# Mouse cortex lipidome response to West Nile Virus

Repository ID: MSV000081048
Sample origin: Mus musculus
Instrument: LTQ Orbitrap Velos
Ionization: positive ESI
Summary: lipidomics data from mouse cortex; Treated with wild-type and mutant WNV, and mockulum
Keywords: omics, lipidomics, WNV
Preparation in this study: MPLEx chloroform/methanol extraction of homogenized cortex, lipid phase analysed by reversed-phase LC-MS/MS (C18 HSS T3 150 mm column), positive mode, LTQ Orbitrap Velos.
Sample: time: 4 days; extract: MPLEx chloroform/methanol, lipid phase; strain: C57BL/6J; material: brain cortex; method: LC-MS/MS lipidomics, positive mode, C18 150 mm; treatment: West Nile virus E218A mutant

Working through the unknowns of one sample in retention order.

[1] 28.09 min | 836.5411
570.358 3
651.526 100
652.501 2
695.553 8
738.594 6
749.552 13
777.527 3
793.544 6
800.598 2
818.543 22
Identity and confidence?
Tentative composition C46H79NO10P+. Likely class: Glycerophospholipids.
Annotated peaks: 695.553 C45H76O3P+

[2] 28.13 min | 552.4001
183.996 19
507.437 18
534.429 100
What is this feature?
Tentative composition C28H59NO7P+. This scan alone may not settle the call. Much of the strong signal is not assigned to this ion.

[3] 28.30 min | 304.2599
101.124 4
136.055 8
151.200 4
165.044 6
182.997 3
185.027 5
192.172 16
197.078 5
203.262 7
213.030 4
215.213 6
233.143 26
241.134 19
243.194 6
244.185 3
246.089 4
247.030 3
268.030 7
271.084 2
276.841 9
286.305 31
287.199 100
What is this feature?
The ion is C18H35NNaO+. This ion alone may not settle the call.

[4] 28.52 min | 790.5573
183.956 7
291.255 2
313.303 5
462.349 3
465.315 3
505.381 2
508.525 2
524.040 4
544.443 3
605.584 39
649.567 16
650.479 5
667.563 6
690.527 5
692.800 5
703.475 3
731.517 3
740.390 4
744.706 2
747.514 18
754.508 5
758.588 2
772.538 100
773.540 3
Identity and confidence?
Tentative composition C42H81NO10P+. This scan alone may not settle the call.

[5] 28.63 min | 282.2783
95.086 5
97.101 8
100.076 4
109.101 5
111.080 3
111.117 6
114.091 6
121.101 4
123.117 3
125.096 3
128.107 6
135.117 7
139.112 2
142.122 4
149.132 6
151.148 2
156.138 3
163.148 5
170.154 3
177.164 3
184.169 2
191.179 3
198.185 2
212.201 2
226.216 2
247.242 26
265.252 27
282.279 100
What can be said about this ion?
Tentatively the lipid FA 18:1 amide (C18H35NO, [M+H]+).
Annotated peaks: 95.086 C7H11+; 97.101 C7H13+; 100.076 C5H10NO+; 109.101 C8H13+; 111.080 C7H11O+; 111.117 C8H15+; 114.091 C6H12NO+; 121.101 C9H13+; 123.117 C9H15+; 125.096 C8H13O+; 128.107 C7H14NO+; 135.117 C10H15+; 139.112 C9H15O+; 142.122 C8H16NO+; 149.132 C11H17+; 151.148 C11H19+; 156.138 C9H18NO+; 170.154 C10H20NO+; 184.169 C11H22NO+ loss of C7H14; 198.185 C12H24NO+ loss of C6H12; 212.201 C13H26NO+ loss of C5H10; 226.216 C14H28NO+ loss of C4H8; 247.242 C18H31+ loss of H2O + NH3; 265.252 C18H33O+ loss of NH3; 282.279 precursor

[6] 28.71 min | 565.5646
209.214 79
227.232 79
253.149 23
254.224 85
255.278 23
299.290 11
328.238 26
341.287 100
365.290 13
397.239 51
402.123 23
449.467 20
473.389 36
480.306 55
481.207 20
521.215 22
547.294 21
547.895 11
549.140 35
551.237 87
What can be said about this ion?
The ion is C36H73N2O2+. This scan alone may not settle the call.

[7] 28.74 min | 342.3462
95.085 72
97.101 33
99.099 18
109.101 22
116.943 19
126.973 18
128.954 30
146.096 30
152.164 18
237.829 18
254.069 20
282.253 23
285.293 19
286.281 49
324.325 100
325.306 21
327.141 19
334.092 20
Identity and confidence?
Fragments with one fitting formula: 109.101 C8H13+, 97.101 C7H13+, 95.085 C7H11+.

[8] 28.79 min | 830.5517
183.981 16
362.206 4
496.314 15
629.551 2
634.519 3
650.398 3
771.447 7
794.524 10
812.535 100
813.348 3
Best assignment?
Tentative composition C44H81NO11P+.
